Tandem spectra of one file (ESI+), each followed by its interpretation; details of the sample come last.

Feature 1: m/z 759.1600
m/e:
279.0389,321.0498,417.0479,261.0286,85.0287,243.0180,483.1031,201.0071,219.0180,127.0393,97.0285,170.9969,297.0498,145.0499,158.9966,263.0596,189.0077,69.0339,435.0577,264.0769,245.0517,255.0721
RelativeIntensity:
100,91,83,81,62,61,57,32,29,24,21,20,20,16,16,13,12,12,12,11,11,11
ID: Small ions: 127.0393 C6H7O3+, 97.0285 C5H5O2+, 85.0287 C4H5O2+, 69.0339 C4H5O+. Elutes at 18 s.

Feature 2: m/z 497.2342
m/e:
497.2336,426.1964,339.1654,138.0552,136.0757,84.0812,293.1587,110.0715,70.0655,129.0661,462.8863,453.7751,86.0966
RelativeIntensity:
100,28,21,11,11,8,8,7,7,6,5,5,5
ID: Small ions: 138.0552 C7H8NO2+, 129.0661 C5H9N2O2+, 110.0715 C5H8N3+, 86.0966 C5H12N+, 84.0812 C5H10N+, 70.0655 C4H8N+. Possible markers: 110.0715 (histidine immonium), 86.0966 (leucine or isoleucine immonium), 84.0812 (lysine or pipecolate immonium). Elutes at 30 s.

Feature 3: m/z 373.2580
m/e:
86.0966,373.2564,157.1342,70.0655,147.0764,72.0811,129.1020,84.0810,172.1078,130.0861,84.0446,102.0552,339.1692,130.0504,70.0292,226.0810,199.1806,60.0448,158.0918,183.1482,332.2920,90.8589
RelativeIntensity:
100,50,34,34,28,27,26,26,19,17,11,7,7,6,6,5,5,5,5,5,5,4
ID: Best ion formula, uncertain: C16H33N6O4+. Estimated probability 0.54. Elutes at 35 s.
Peak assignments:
  373.2564 = C16H33N6O4+ precursor
  199.1806 = C11H23N2O+
  172.1078 = C7H14N3O2+
  158.0918 = C6H12N3O2+
  157.1342 = C8H17N2O+
  147.0764 = C5H11N2O3+
  130.0861 = C6H12NO2+
  130.0504 = C5H8NO3+
  129.1020 = C6H13N2O+
  102.0552 = C4H8NO2+
  86.0966 = C5H12N+
  84.0810 = C5H10N+
  84.0446 = C4H6NO+
  72.0811 = C4H10N+
  70.0655 = C4H8N+
  70.0292 = C3H4NO+
  60.0448 = C2H6NO+

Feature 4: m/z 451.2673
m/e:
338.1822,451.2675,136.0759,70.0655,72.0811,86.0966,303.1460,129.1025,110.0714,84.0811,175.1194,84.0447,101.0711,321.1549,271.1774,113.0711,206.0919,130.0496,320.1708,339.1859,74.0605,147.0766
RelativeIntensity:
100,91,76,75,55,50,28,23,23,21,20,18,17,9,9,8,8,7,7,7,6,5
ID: Tentatively tyrosylisoleucylarginine, CCC(C)C(NC(=O)C(N)Cc1ccc(O)cc1)C(=O)NC(CCCN=C(N)N)C(=O)O or a related isomer (C21H34N6O5, [M+H]+). Class: Polypeptides. Estimated probability 0.52. Elutes at 135 s.
Peak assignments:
  451.2675 = C21H35N6O5+ precursor
  338.1822 = C15H24N5O4+
  321.1549 = C15H21N4O4+
  320.1708 = C15H22N5O3+
  303.1460 = C15H19N4O3+
  271.1774 = C12H23N4O3+
  206.0919 = C10H12N3O2+
  175.1194 = C6H15N4O2+
  147.0766 = C5H11N2O3+
  136.0759 = C8H10NO+
  130.0496 = C5H8NO3+
  129.1025 = C6H13N2O+
  113.0711 = C5H9N2O+
  110.0714 = C5H8N3+
  101.0711 = C4H9N2O+
  86.0966 = C5H12N+
  84.0811 = C5H10N+
  84.0447 = C4H6NO+
  74.0605 = C3H8NO+
  72.0811 = C4H10N+
  70.0655 = C4H8N+

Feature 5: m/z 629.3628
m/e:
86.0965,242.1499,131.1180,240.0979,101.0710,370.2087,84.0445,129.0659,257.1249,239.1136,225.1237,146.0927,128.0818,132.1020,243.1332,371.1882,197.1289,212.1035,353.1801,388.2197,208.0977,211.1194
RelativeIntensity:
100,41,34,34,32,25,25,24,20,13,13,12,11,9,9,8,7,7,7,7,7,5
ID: C27H49N8O9+; most likely C27H48N8O9 as [M+H]+. No structure assigned. Class: Polypeptides. Estimated probability 0.88. Elutes at 136 s.
Peak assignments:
  388.2197 = C16H30N5O6+
  371.1882 = C11H27N6O8+
  242.1499 = C11H20N3O3+
  240.0979 = C10H14N3O4+
  225.1237 = C11H17N2O3+
  212.1035 = C9H14N3O3+
  211.1194 = C9H15N4O2+
  208.0977 = C11H14NO3+
  197.1289 = C10H17N2O2+
  146.0927 = C5H12N3O2+
  132.1020 = C6H14NO2+
  131.1180 = C6H15N2O+
  129.0659 = C5H9N2O2+
  128.0818 = C5H10N3O+
  101.0710 = C4H9N2O+
  86.0965 = C5H12N+
  84.0445 = C4H6NO+

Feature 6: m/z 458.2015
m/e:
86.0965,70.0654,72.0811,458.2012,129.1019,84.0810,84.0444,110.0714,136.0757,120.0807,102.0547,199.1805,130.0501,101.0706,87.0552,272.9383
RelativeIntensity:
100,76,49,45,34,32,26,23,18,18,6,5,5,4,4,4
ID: Small ions: 120.0807 C8H10N+, 110.0714 C5H8N3+, 102.0547 C4H8NO2+, 86.0965 C5H12N+, 84.0810 C5H10N+, 84.0444 C4H6NO+, 72.0811 C4H10N+, 70.0654 C4H8N+. Possible markers: 120.0807 (phenylalanine immonium), 110.0714 (histidine immonium), 86.0965 (leucine or isoleucine immonium). Elutes at 148 s.

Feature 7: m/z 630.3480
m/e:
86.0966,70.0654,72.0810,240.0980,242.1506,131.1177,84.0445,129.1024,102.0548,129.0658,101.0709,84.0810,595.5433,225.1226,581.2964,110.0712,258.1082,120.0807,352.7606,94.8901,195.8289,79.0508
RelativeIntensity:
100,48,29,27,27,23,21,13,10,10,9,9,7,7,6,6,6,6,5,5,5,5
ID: Small ions: 129.1024 C6H13N2O+, 129.0658 C5H9N2O2+, 120.0807 C8H10N+, 110.0712 C5H8N3+, 102.0548 C4H8NO2+, 101.0709 C4H9N2O+, 86.0966 C5H12N+, 84.0810 C5H10N+, 84.0445 C4H6NO+, 72.0810 C4H10N+, 70.0654 C4H8N+. Possible markers: 86.0966 (leucine or isoleucine immonium), 84.0445 (glutamate or glutamine fragment), 70.0654 (proline immonium). Elutes at 150 s.

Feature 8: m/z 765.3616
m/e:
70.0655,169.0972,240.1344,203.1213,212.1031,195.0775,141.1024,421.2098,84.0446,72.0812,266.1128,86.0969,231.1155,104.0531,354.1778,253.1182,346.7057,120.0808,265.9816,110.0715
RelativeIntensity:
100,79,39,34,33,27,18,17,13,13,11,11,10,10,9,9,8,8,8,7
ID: Small ions: 141.1024 C7H13N2O+, 120.0808 C8H10N+, 110.0715 C5H8N3+, 86.0969 C5H12N+, 84.0446 C4H6NO+, 72.0812 C4H10N+, 70.0655 C4H8N+. Possible markers: 70.0655 (proline immonium). Elutes at 162 s.

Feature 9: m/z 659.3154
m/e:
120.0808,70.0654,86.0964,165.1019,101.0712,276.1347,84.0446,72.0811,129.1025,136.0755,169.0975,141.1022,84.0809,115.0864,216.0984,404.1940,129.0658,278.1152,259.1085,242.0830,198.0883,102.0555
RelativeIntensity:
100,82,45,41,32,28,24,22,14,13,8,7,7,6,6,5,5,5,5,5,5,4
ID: Small ions: 169.0975 C8H13N2O2+, 129.1025 C6H13N2O+, 129.0658 C5H9N2O2+, 120.0808 C8H10N+, 115.0864 C5H11N2O+, 101.0712 C4H9N2O+, 86.0964 C5H12N+, 84.0809 C5H10N+, 84.0446 C4H6NO+, 72.0811 C4H10N+, 70.0654 C4H8N+. Possible markers: 120.0808 (phenylalanine immonium), 86.0964 (leucine or isoleucine immonium), 84.0446 (glutamate or glutamine fragment). Elutes at 162 s.

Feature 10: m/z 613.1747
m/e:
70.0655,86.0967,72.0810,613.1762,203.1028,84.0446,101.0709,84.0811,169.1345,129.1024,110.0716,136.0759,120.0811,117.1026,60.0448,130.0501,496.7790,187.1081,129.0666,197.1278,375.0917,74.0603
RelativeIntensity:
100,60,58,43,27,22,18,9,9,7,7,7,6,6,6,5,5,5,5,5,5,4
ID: Small ions: 169.1345 C9H17N2O+, 136.0759 C8H10NO+, 130.0501 C5H8NO3+, 129.1024 C6H13N2O+, 120.0811 C8H10N+, 117.1026 C5H13N2O+, 101.0709 C4H9N2O+, 86.0967 C5H12N+, 84.0811 C5H10N+, 84.0446 C4H6NO+, 72.0810 C4H10N+, 70.0655 C4H8N+, 60.0448 C2H6NO+. Possible markers: 86.0967 (leucine or isoleucine immonium), 84.0446 (glutamate or glutamine fragment), 70.0655 (proline immonium). Candidate ion formulas, none certain: C21H34N4O15P+ (score 0.08, explains 97%). Elutes at 164 s.

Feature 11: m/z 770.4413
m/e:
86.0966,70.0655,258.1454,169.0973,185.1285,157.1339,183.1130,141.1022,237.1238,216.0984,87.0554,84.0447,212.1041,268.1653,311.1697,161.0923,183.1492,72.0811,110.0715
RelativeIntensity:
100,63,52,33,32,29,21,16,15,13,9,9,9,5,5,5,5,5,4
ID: Small ions: 169.0973 C8H13N2O2+, 161.0923 C6H13N2O3+, 157.1339 C8H17N2O+, 87.0554 C3H7N2O+, 86.0966 C5H12N+, 84.0447 C4H6NO+, 70.0655 C4H8N+. Possible markers: 86.0966 (leucine or isoleucine immonium), 70.0655 (proline immonium). Elutes at 168 s.

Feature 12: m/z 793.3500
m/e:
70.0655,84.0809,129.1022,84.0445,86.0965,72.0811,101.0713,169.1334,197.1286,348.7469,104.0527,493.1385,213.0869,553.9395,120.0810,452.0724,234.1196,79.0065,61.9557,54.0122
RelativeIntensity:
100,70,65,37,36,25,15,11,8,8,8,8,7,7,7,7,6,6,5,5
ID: Small ions: 120.0810 C8H10N+, 101.0713 C4H9N2O+, 86.0965 C5H12N+, 84.0809 C5H10N+, 84.0445 C4H6NO+, 72.0811 C4H10N+, 70.0655 C4H8N+. Possible markers: 86.0965 (leucine or isoleucine immonium), 84.0809 (lysine or pipecolate immonium), 84.0445 (glutamate or glutamine fragment). Elutes at 173 s.

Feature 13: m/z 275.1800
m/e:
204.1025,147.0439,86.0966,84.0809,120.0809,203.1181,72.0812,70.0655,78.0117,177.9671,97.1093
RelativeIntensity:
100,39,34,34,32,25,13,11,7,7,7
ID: Small ions: 86.0966 C5H12N+, 84.0809 C5H10N+, 72.0812 C4H10N+, 70.0655 C4H8N+. Possible markers: 86.0966 (leucine or isoleucine immonium), 84.0809 (lysine or pipecolate immonium). Elutes at 180 s.

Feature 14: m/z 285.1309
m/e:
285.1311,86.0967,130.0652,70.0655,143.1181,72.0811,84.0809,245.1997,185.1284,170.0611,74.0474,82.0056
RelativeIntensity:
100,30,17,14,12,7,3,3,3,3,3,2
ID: Small ions: 143.1181 C7H15N2O+, 130.0652 C9H8N+, 86.0967 C5H12N+, 84.0809 C5H10N+, 72.0811 C4H10N+, 70.0655 C4H8N+. Possible markers: 130.0652 (indole methylene), 86.0967 (leucine or isoleucine immonium), 70.0655 (proline immonium). Candidate ion formulas, none certain: C10H17N6O4+ (score 0.22, explains 88%). Elutes at 182 s.

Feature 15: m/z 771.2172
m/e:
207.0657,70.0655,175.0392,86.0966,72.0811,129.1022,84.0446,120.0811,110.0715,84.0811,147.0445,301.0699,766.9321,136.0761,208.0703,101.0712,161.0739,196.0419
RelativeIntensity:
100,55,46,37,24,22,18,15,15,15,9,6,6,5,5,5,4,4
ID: Small ions: 136.0761 C8H10NO+, 120.0811 C8H10N+, 110.0715 C5H8N3+, 86.0966 C5H12N+, 84.0811 C5H10N+, 84.0446 C4H6NO+, 72.0811 C4H10N+, 70.0655 C4H8N+. Possible markers: 120.0811 (phenylalanine immonium), 110.0715 (histidine immonium), 86.0966 (leucine or isoleucine immonium). Elutes at 188 s.

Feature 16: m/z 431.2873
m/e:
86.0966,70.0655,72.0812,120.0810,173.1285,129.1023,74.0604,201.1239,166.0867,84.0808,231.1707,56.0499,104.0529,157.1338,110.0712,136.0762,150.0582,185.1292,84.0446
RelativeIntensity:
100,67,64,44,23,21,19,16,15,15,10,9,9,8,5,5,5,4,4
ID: C20H39N4O6+; most likely C20H38N4O6 as [M+H]+. No structure assigned. This scan alone may not settle the call. Estimated probability 0.74. Elutes at 188 s.
Peak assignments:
  231.1707 = C11H23N2O3+
  201.1239 = C9H17N2O3+
  185.1292 = C9H17N2O2+
  173.1285 = C8H17N2O2+
  166.0867 = C9H12NO2+
  157.1338 = C8H17N2O+
  136.0762 = C8H10NO+
  129.1023 = C6H13N2O+
  120.0810 = C8H10N+
  110.0712 = C5H8N3+
  86.0966 = C5H12N+
  84.0808 = C5H10N+
  84.0446 = C4H6NO+
  74.0604 = C3H8NO+
  72.0812 = C4H10N+
  70.0655 = C4H8N+
  56.0499 = C3H6N+

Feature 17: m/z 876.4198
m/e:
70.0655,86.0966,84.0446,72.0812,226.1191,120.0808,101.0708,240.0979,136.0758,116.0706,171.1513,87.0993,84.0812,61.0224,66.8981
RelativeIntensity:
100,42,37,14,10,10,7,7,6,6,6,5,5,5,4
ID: Small ions: 136.0758 C8H10NO+, 120.0808 C8H10N+, 116.0706 C5H10NO2+, 101.0708 C4H9N2O+, 86.0966 C5H12N+, 84.0812 C5H10N+, 84.0446 C4H6NO+, 72.0812 C4H10N+, 70.0655 C4H8N+. Possible markers: 86.0966 (leucine or isoleucine immonium), 84.0446 (glutamate or glutamine fragment), 70.0655 (proline immonium). Elutes at 194 s.

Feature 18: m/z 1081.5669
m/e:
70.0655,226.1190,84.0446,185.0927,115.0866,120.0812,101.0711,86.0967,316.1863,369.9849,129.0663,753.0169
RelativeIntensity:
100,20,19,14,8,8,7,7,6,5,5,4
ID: Small ions: 120.0812 C8H10N+, 115.0866 C5H11N2O+, 101.0711 C4H9N2O+, 86.0967 C5H12N+, 84.0446 C4H6NO+, 70.0655 C4H8N+. Possible markers: 84.0446 (glutamate or glutamine fragment), 70.0655 (proline immonium). Elutes at 199 s.

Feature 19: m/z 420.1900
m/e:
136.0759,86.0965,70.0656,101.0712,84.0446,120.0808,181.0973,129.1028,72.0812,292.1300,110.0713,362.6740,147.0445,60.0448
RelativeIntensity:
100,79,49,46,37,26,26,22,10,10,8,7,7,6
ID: Best ion formula, uncertain: C19H26N5O6+. Estimated probability 0.60. Elutes at 200 s.
Peak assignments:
  292.1300 = C14H18N3O4+
  181.0973 = C9H13N2O2+
  147.0445 = C9H7O2+
  136.0759 = C8H10NO+
  129.1028 = C6H13N2O+
  120.0808 = C8H10N+
  110.0713 = C5H8N3+
  101.0712 = C4H9N2O+
  86.0965 = C5H12N+
  84.0446 = C4H6NO+
  72.0812 = C4H10N+
  70.0656 = C4H8N+
  60.0448 = C2H6NO+

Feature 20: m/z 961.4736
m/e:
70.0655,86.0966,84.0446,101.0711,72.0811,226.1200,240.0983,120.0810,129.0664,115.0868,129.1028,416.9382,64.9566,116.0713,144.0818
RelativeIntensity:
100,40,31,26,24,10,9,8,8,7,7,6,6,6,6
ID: Small ions: 129.1028 C6H13N2O+, 129.0664 C5H9N2O2+, 120.0810 C8H10N+, 116.0713 C5H10NO2+, 115.0868 C5H11N2O+, 101.0711 C4H9N2O+, 86.0966 C5H12N+, 84.0446 C4H6NO+, 72.0811 C4H10N+, 70.0655 C4H8N+. Possible markers: 86.0966 (leucine or isoleucine immonium), 84.0446 (glutamate or glutamine fragment), 70.0655 (proline immonium). Elutes at 203 s.

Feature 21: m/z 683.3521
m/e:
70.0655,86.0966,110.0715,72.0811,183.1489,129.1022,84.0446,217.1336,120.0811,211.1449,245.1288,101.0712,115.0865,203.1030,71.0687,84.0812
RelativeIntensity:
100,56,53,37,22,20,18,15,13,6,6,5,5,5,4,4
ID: Small ions: 120.0811 C8H10N+, 115.0865 C5H11N2O+, 110.0715 C5H8N3+, 101.0712 C4H9N2O+, 86.0966 C5H12N+, 84.0446 C4H6NO+, 72.0811 C4H10N+, 70.0655 C4H8N+. Possible markers: 110.0715 (histidine immonium), 86.0966 (leucine or isoleucine immonium), 84.0446 (glutamate or glutamine fragment). Elutes at 207 s.

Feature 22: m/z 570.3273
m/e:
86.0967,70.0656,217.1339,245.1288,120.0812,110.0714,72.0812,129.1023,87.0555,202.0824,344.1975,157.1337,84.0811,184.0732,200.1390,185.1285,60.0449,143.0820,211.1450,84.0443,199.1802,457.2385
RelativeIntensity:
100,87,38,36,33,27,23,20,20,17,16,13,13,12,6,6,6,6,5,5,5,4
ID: Best ion formula, uncertain: C28H45N5NaO6+. This ion alone may not settle the call. Estimated probability 0.60. Elutes at 211 s.
Peak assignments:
  245.1288 = C14H17N2O2+
  217.1339 = C13H17N2O+
  202.0824 = C7H12N3O4+
  200.1390 = C9H18N3O2+
  199.1802 = C11H23N2O+
  185.1285 = C9H17N2O2+
  184.0732 = C10H11NNaO+
  157.1337 = C8H17N2O+
  143.0820 = C6H11N2O2+
  129.1023 = C6H13N2O+
  120.0812 = C8H10N+
  110.0714 = C5H8N3+
  87.0555 = C3H7N2O+
  86.0967 = C5H12N+
  84.0811 = C5H10N+
  84.0443 = C4H6NO+
  72.0812 = C4H10N+
  70.0656 = C4H8N+
  60.0449 = C2H6NO+

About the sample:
Organism: Mus musculus
Acquired on: Q Exactive
Material: stomach
Extract: methanol-water (1:1)
Method: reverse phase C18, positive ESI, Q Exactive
Study: ABX 3D Mouse Plates 1-16
Tags: 3DMouse
